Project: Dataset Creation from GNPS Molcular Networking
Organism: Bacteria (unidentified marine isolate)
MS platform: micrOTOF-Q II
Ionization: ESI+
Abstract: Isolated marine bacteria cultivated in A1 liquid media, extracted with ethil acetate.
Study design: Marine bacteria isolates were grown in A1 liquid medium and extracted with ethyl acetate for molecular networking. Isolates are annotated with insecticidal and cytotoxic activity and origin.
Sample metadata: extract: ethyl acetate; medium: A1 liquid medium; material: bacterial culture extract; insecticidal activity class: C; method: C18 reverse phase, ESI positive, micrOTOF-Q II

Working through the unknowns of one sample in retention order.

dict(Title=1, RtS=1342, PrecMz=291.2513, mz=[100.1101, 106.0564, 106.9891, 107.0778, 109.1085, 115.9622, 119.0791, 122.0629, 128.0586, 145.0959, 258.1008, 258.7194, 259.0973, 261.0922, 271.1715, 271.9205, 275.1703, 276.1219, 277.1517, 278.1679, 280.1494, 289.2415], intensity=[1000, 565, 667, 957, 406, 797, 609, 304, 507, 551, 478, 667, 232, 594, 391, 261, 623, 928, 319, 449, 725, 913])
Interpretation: Small ions: 100.1101 C6H14N+. No formula scored well. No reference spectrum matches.

dict(Title=2, RtS=1350, PrecMz=430.3860, mz=[105.0672, 311.2925, 312.2932, 430.3869], intensity=[34, 1000, 184, 951], annotation=["", "C20H39O2+", "", "precursor"])
Interpretation: Tentatively bis(2-hydroxyethyl)-methyl-(2-octadecanoyloxyethyl)azanium, CCCCCCCCCCCCCCCCCC(=O)OCC[N+](C)(CCO)CCO or a related isomer (C25H52NO4, [M]+).
Chance of each structure: 61% bis(2-hydroxyethyl)-methyl-(2-octadecanoyloxyethyl)azanium, CCCCCCCCCCCCCCCCCC(=O)OCC[N+](C)(CCO)CCO as [M]+ | 4% 2-(2-prop-2-enoxyethoxy)ethyl octadecanoate, C=CCOCCOCCOC(=O)CCCCCCCCCCCCCCCCC as [M+NH4]+ | 3% 2-[2-[2-(methylamino)ethoxy]ethoxy]ethyl octadecanoate, CCCCCCCCCCCCCCCCCC(=O)OCCOCCOCCNC as [M+H]+ | 32% other

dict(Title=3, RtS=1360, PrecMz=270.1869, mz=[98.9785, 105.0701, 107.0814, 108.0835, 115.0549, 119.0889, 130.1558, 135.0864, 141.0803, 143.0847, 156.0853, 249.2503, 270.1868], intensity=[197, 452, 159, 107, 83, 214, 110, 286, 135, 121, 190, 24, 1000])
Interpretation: Ion formula probably C18H24NO+.

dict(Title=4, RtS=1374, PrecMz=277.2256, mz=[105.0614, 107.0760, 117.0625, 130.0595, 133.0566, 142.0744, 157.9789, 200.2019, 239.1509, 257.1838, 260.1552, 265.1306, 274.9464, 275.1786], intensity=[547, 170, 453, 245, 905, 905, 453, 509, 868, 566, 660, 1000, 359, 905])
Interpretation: The ion is C15H30N2NaO+. Another ion of the same compound would help confirm this.

dict(Title=5, RtS=1380, PrecMz=400.3763, mz=[311.2921, 312.2977, 313.2995, 398.3427, 400.3768], intensity=[1000, 231, 23, 37, 821], annotation=["C20H39O2+ loss of C4H11NO", "", "", "", "precursor"])
Interpretation: Tentatively 2-hydroxyethyl-dimethyl-(2-octadecanoyloxyethyl)azanium, CCCCCCCCCCCCCCCCCC(=O)OCC[N+](C)(C)CCO or a related isomer (C24H50NO3, [M]+).
Chance of each structure for C24H50NO3 [M]+: 59% 2-hydroxyethyl-dimethyl-(2-octadecanoyloxyethyl)azanium, CCCCCCCCCCCCCCCCCC(=O)OCC[N+](C)(C)CCO | 41% other

dict(Title=6, RtS=1397, PrecMz=616.4619, mz=[117.1038, 133.0859, 273.2487, 283.0438, 309.1930, 327.2002, 335.2332, 341.2075, 353.2407, 423.3299, 459.2792, 460.2646, 467.3362, 493.3626, 511.3838, 555.4421, 599.4337, 599.5930, 600.4386, 601.4420, 614.3644, 616.4579], intensity=[32, 61, 41, 29, 70, 47, 38, 27, 27, 50, 178, 29, 26, 34, 31, 32, 1000, 67, 265, 73, 26, 997], annotation=["", "C6H13O3+", "", "", "", "C14H31O8+", "", "", "", "C22H47O7+", "C20H43O11+", "", "", "", "", "", "C30H63O11+ loss of NH3", "", "", "", "", "precursor"])
Interpretation: Ion formula probably C30H66NO11+. The call may need more than this one scan.
Chance of each structure for C30H62O11 [M+NH4]+: 26% CCCCCCCCCCOCCOCCOCCOCCOCCOCCOCCOCCOCCOCCO | 74% other

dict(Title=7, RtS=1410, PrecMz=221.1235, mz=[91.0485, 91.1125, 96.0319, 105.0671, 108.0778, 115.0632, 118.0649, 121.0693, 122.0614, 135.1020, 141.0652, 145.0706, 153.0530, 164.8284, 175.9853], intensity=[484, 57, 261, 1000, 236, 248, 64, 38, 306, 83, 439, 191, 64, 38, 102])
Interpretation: Formula candidates: C7H17N4O4+ (score 0.21, explains 73%). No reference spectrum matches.

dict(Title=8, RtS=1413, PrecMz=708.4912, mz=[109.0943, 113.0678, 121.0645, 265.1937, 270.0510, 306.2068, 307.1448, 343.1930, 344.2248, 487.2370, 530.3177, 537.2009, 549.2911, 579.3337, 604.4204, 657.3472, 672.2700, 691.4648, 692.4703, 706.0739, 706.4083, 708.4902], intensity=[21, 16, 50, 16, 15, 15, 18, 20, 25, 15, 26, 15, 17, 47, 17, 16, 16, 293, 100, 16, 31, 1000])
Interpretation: Neutral losses: NH3 to 691.4648. Formula candidates: C36H70NO12+ (score 0.47, explains 61%); C42H66N3O6+ (score 0.08, explains 65%). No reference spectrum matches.

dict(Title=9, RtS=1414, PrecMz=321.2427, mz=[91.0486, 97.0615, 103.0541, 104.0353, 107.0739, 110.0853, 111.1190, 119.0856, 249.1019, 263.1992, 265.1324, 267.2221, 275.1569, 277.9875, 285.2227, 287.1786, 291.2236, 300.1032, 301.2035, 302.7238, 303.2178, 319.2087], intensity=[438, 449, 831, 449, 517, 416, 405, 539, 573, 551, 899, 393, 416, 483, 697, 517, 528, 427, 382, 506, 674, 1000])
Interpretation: Ion formula probably C20H33O3+. Much of the strong signal is not assigned to this ion.

dict(Title=10, RtS=1416, PrecMz=664.4619, mz=[119.0867, 121.0601, 277.2149, 321.2478, 325.1610, 371.2185, 387.8718, 397.2188, 413.2630, 436.2210, 447.2431, 471.3275, 489.3209, 504.3240, 535.3093, 536.3136, 592.4692, 647.4311, 648.4354, 649.4611, 662.4258, 664.4628], intensity=[28, 58, 87, 34, 22, 19, 18, 20, 20, 17, 20, 21, 17, 18, 91, 28, 18, 419, 176, 43, 26, 1000], annotation=["C9H11+", "", "C18H29O2+", "", "", "", "", "", "", "", "", "C26H47O7+", "", "", "C26H47O11+", "", "C32H66NO8+ loss of C2O3", "C34H63O11+ loss of NH3", "", "", "", "precursor"])
Interpretation: Ion formula probably C34H66NO11+. A better scan would help confirm this.

dict(Title=11, RtS=1423, PrecMz=620.4359, mz=[119.0910, 121.0644, 277.2145, 303.2270, 307.1567, 308.0956, 309.1774, 321.2403, 322.2417, 359.2169, 401.2273, 491.2855, 492.3113, 559.3851, 562.2748, 591.3721, 602.7451, 603.4084, 604.4187, 605.4030, 618.2901, 620.4329], intensity=[31, 89, 100, 21, 22, 30, 39, 99, 25, 29, 28, 93, 26, 29, 23, 29, 25, 637, 153, 63, 48, 1000], annotation=["", "C8H9O+", "C18H29O2+", "", "", "C11H18NO9+", "", "C20H33O3+", "", "", "", "C24H43O10+", "C24H46NO9+", "C30H55O9+ loss of C2H7NO", "", "", "", "C32H59O10+ loss of NH3", "", "", "", "precursor"])
Interpretation: Likely formula C32H58O10 ([M+NH4]+, ion C32H62NO10+).
Chance of each structure for C32H58O10 [M+NH4]+: 52% Igepal CA, CC(C)(C)CC(C)(C)c1ccc(OCCOCCOCCOCCOCCOCCOCCOCCOCCO)cc1 | 48% other

dict(Title=12, RtS=1428, PrecMz=544.3665, mz=[105.0681, 107.0811, 119.0793, 292.0551, 337.2542, 355.2627, 356.2658, 357.2661, 373.2715, 374.2759, 375.2698], intensity=[34, 34, 22, 39, 42, 1000, 306, 51, 189, 50, 24], annotation=["", "", "", "", "", "C24H35O2+", "", "", "C24H37O3+", "", ""])
Interpretation: Likely formula C32H46O6 ([M+NH4]+, ion C32H50NO6+). Class: Steroids and steroid derivatives.

dict(Title=13, RtS=1429, PrecMz=576.4107, mz=[91.0481, 133.0909, 270.0224, 277.2181, 278.2310, 283.1643, 297.1692, 321.2460, 328.2153, 331.2591, 365.2651, 417.2293, 447.2584, 471.3349, 479.3944, 559.3806, 560.3887, 561.3640, 562.4014, 573.4009, 574.4034, 576.4064], intensity=[44, 55, 66, 162, 69, 44, 49, 162, 48, 47, 84, 43, 321, 64, 74, 1000, 429, 130, 47, 63, 101, 769], annotation=["", "", "", "C18H29O2+", "C14H32NO4+", "", "C16H25O5+", "", "", "", "", "", "C22H39O9+", "C26H47O7+", "C26H55O7+ loss of C4H3NO2", "C30H55O9+ loss of NH3", "", "", "", "", "", ""])
Interpretation: Tentatively Anapoe-X-114, CC(C)(C)CC(C)(C)c1ccc(OCCOCCOCCOCCOCCOCCOCCOCCO)cc1 (C30H54O9, [M+NH4]+). A better scan would help confirm this.
Chance of each structure for C30H54O9 [M+NH4]+: 54% Anapoe-X-114, CC(C)(C)CC(C)(C)c1ccc(OCCOCCOCCOCCOCCOCCOCCOCCO)cc1 | 46% other

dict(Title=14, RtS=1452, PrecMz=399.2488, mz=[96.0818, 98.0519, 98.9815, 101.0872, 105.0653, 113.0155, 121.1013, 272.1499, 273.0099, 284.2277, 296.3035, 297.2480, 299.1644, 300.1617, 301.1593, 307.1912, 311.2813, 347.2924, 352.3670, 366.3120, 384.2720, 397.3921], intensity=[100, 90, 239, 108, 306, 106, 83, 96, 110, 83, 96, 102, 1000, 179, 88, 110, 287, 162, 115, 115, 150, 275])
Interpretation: Ion formula probably C18H40O7P+. A better scan would help confirm this.

dict(Title=15, RtS=1455, PrecMz=421.2316, mz=[94.0367, 95.0878, 96.0415, 141.1629, 268.2105, 291.1512, 312.1171, 321.1441, 322.1506, 323.1387, 325.1451, 349.2694, 361.1523, 364.1743, 371.1953, 373.2613, 374.2297, 400.1862, 407.2443, 419.2339, 419.3561, 421.2338], intensity=[9, 9, 14, 10, 9, 11, 10, 230, 36, 12, 12, 10, 9, 12, 12, 14, 10, 11, 13, 25, 16, 1000], annotation=["", "", "", "C10H21+", "", "", "", "C12H27NaO6P+", "", "", "", "", "", "", "", "", "", "", "", "", "", "precursor"])
Interpretation: Tentatively Tri(butoxyethyl)phosphate, CCCCOCCOP(=O)(OCCOCCCC)OCCOCCCC (C18H39O7P, [M+Na]+). Class: Organic phosphoric acids and derivatives.
Chance of each structure for C18H39O7P [M+Na]+: 58% Tri(butoxyethyl)phosphate, CCCCOCCOP(=O)(OCCOCCCC)OCCOCCCC | 42% other

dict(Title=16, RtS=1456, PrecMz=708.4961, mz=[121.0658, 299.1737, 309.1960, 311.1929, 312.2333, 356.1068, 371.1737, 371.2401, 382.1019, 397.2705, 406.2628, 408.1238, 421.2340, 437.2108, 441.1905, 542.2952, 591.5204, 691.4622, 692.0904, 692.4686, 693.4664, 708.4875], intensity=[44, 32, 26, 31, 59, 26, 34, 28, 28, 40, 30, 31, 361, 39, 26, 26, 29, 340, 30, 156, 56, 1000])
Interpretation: Neutral losses: NH3 to 691.4622. Formula candidates: C40H71NO7P+ (score 0.19, explains 93%). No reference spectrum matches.

dict(Title=17, RtS=1458, PrecMz=532.3841, mz=[105.0715, 118.0749, 119.0840, 121.0604, 135.0802, 263.1134, 277.2161, 278.2207, 303.2324, 315.1754, 316.1923, 321.2445, 322.2469, 359.2159, 403.2317, 404.2316, 405.2291, 471.3208, 515.3575, 516.3577, 530.3517, 532.3849], intensity=[57, 34, 46, 97, 39, 34, 313, 62, 40, 62, 30, 138, 42, 47, 641, 95, 61, 58, 1000, 267, 32, 285], annotation=["", "", "C9H11+", "", "", "", "C18H29O2+", "", "", "C16H27O6+", "", "", "", "", "C20H35O8+", "", "", "", "C28H51O8+ loss of NH3", "", "", "precursor"])
Interpretation: Tentatively CC(C)(C)CC(C)(C)c1ccc(OCCOCCOCCOCCOCCOCCOCCO)cc1 (C28H50O8, [M+NH4]+). Class: Benzene and substituted derivatives.
Chance of each structure for C28H50O8 [M+NH4]+: 61% CC(C)(C)CC(C)(C)c1ccc(OCCOCCOCCOCCOCCOCCOCCO)cc1 | 3% CCCCCC(C)(C)c1ccc(OCCOCCOCCOCCOCCOCCOCCO)cc1 | 36% other

dict(Title=18, RtS=1464, PrecMz=488.3576, mz=[103.0523, 105.0613, 121.0613, 133.0829, 135.0794, 150.0667, 277.2185, 278.2166, 283.1294, 297.2702, 302.1895, 315.1715, 321.2466, 359.2034, 360.2044, 361.2083, 436.2655, 470.3052, 471.3289, 472.3273, 473.3297, 486.2396], intensity=[42, 46, 55, 87, 61, 32, 416, 87, 33, 35, 49, 41, 71, 1000, 140, 51, 40, 43, 757, 176, 44, 34], annotation=["C8H7+", "", "", "", "C9H11O+", "", "", "", "", "", "", "", "", "C18H31O7+", "", "", "", "", "C26H47O7+ loss of NH3", "C25H46NO7+ loss of CH4", "", ""])
Interpretation: [M+NH4]+ of C26H46O7, probably CC(C)(C)CC(C)(C)c1ccc(OCCOCCOCCOCCOCCOCCO)cc1. Class: Benzene and substituted derivatives.
Chance of each structure for C26H46O7 [M+NH4]+: 71% CC(C)(C)CC(C)(C)c1ccc(OCCOCCOCCOCCOCCOCCO)cc1 | 29% other

dict(Title=19, RtS=1467, PrecMz=444.3307, mz=[95.0784, 103.0592, 118.0614, 119.0863, 121.0625, 133.0854, 136.0549, 271.1487, 277.2153, 304.2115, 307.2271, 315.1776, 316.1821, 321.2771, 322.2372, 383.2706, 388.2054, 426.3874, 427.3098, 427.4683, 428.3092, 442.3677], intensity=[22, 27, 26, 56, 72, 61, 26, 37, 127, 25, 24, 1000, 208, 23, 40, 33, 25, 25, 198, 26, 151, 43], annotation=["", "", "", "C9H11+", "C8H9O+", "", "", "", "", "", "", "C16H27O6+", "", "", "", "", "", "", "", "", "", ""])
Interpretation: [M+NH4]+ of C24H42O6, probably CC(C)(C)CC(C)(C)c1ccc(OCCOCCOCCOCCOCCO)cc1.
Chance of each structure for C24H42O6 [M+NH4]+: 71% CC(C)(C)CC(C)(C)c1ccc(OCCOCCOCCOCCOCCO)cc1 | 29% other

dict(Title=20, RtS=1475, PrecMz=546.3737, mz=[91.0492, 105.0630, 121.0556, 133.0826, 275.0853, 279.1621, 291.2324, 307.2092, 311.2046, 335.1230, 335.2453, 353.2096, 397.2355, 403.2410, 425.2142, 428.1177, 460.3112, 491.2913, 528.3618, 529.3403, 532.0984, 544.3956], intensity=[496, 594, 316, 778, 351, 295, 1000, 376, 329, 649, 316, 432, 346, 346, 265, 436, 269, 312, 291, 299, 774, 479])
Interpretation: Neutral losses: NH3 to 529.3403, H2O to 528.3618. No formula scored well. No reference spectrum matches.

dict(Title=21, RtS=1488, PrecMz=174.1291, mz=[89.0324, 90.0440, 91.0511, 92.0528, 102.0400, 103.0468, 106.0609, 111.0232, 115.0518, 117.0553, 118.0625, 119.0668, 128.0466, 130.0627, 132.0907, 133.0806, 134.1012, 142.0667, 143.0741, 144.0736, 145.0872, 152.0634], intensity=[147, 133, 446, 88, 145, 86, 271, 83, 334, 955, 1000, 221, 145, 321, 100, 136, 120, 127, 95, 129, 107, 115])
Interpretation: The ion is C12H16N+. A better scan would help confirm this. Much of the strong signal is not assigned to this ion.

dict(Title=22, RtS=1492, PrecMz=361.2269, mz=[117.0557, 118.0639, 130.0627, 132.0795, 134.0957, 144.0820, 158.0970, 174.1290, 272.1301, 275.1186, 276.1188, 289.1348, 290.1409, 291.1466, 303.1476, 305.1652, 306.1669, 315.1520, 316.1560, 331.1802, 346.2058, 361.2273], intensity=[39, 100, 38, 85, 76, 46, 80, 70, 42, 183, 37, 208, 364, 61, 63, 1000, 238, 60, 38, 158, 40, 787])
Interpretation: Neutral losses: C4H8 to 305.1652. Formula candidates: C24H29N2O+ (score 0.70, explains 89%). Top candidate: [M+H]+ of C24H28N2O. Under C24H29N2O+: assigned ions: 331.1802 C22H23N2O+, 305.1652 C20H21N2O+, 303.1476 C20H19N2O+, 289.1348 C19H17N2O+, 275.1186 C18H15N2O+, 174.1290 C12H16N+, 158.0970 C11H12N+, 144.0820 C10H10N+, 134.0957 C9H12N+, 132.0795 C9H10N+, 118.0639 C8H8N+. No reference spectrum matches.
